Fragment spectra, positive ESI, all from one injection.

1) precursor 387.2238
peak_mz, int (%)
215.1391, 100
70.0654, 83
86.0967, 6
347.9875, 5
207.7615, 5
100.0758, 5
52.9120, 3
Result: Fragment formulas: 215.1391 C10H19N2O3+, 100.0758 C5H10NO+, 86.0967 C5H12N+, 70.0654 C4H8N+. Best ion formula, uncertain: C17H31N4O6+. Estimated probability 0.81. tR 0.6 min.
Possible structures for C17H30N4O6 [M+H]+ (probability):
CC(NC(=O)C(N)C(C)O)C(=O)N1CCCC1C(=O)NC(C(=O)O)C(C)C (in silico) (11%)
CC(N)C(=O)NC(C(=O)N1CCCC1C(=O)NC(C(=O)O)C(C)C)C(C)O (in silico) (5%)
something else (84%)

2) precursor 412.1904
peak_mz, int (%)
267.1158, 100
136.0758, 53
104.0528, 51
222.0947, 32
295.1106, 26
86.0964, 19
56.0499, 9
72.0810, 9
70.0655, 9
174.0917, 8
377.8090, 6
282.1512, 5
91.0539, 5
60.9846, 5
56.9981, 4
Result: [M+H]+ of C19H29N3O5S; probably Met-Tyr-Val, CSCCC(N)C(=O)NC(Cc1ccc(O)cc1)C(=O)NC(C(=O)O)C(C)C or a near isomer. Estimated probability 0.71. tR 2.5 min.
Possible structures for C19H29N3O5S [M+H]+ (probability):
Met-Tyr-Val, CSCCC(N)C(=O)NC(Cc1ccc(O)cc1)C(=O)NC(C(=O)O)C(C)C (71%)
something else (29%)

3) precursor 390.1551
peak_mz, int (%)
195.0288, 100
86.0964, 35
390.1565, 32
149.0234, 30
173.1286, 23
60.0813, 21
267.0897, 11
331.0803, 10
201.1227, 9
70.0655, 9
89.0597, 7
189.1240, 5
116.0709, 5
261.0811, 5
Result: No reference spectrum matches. No formula scored well. Low-mass fragments fit 173.1286 C8H17N2O2+, 89.0597 C4H9O2+, 86.0964 C5H12N+, 70.0655 C4H8N+. tR 2.5 min.

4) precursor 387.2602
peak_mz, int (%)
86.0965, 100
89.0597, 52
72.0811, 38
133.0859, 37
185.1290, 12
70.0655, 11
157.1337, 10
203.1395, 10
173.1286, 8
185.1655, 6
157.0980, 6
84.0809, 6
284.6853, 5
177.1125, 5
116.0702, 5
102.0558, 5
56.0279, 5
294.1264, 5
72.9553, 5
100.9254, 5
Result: Best ion formula, uncertain: C18H35N4O5+. The call may need more than this one scan. Estimated probability 0.63. tR 2.5 min.

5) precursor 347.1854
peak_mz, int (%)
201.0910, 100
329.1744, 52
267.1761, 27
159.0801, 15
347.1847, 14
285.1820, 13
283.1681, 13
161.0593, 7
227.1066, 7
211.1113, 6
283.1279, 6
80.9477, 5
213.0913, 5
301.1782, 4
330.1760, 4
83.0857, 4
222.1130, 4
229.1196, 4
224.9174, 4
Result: Main product ions: 329.1744 C20H25O4+, 201.0910 C13H13O2+, 161.0593 C10H9O2+, 159.0801 C11H11O+. [M+H]+ of C20H26O5; a weak lead is CC(O)(CO)c1ccc2c(c1)C(=O)CC1C(C)(C(=O)O)CCCC21C or something close to it. Likely class: Prenol lipids. Estimated probability 0.51. tR 4.0 min.
Possible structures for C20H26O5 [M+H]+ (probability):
CC(O)(CO)c1ccc2c(c1)C(=O)CC1C(C)(C(=O)O)CCCC21C (26%)
something else (74%)

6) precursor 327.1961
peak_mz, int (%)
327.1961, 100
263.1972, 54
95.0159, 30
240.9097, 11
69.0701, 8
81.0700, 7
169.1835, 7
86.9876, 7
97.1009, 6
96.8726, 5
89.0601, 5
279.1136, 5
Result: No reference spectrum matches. No formula scored well. Low-mass fragments fit 97.1009 C7H13+, 89.0601 C4H9O2+, 81.0700 C6H9+, 69.0701 C5H9+. tR 6.1 min.

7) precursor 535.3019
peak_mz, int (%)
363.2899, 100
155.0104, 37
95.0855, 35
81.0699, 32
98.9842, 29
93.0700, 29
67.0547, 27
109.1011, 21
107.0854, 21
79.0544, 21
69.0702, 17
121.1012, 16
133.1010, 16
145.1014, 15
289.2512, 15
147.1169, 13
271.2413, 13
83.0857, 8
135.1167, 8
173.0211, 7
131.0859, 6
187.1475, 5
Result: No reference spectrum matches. Tentative formulas, best first: C26H48O9P+ (score 0.23, explains 96%). Low-mass fragments fit 109.1011 C8H13+, 95.0855 C7H11+, 93.0700 C7H9+, 81.0699 C6H9+, 67.0547 C5H7+. tR 6.4 min.

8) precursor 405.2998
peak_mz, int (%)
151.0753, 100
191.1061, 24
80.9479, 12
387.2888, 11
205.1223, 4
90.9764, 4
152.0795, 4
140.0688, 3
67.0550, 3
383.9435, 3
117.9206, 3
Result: Main product ions: 387.2888 C25H39O3+, 205.1223 C13H17O2+, 191.1061 C12H15O2+, 151.0753 C9H11O2+. [M+H]+ of C25H40O4; probably 11'-Carboxy-gamma-chromanol, Cc1c(O)cc2c(c1C)OC(C)(CCCC(C)CCCC(C)CCC(=O)O)CC2 or a near isomer. Likely class: Prenol lipids. Estimated probability 0.71. tR 7.3 min.
Possible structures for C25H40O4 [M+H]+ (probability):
11'-Carboxy-gamma-chromanol, Cc1c(O)cc2c(c1C)OC(C)(CCCC(C)CCCC(C)CCC(=O)O)CC2 (71%)
something else (29%)

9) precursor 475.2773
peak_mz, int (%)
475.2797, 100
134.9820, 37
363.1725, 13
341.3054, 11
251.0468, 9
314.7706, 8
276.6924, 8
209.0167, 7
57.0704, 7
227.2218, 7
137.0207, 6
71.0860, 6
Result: Fragments: 341.3054 C21H41O3+, 134.9820 CH5NaO4P+. [M+Na]+ of C22H45O7P; a weak lead is CCCCCCCCCCCCCCCCCC(=O)OCC(O)COP(=O)(O)OC or something close to it. Likely class: Glycerophospholipids. Estimated probability 0.55. tR 8.0 min.
Possible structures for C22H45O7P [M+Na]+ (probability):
CCCCCCCCCCCCCCCCCC(=O)OCC(O)COP(=O)(O)OC (55%)
CCCCCCCCCCCCCCCCCC(=O)OC(CO)COP(=O)(O)OC (in silico) (5%)
something else (40%)

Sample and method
Organism: Mus musculus
MS platform: Q Exactive
Preparation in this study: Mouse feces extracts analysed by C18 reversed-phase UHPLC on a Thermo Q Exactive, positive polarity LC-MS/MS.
Sample metadata: medium: high-fat diet; genotype: wild type; material: feces
Title: SEED - Fpr1
Accession: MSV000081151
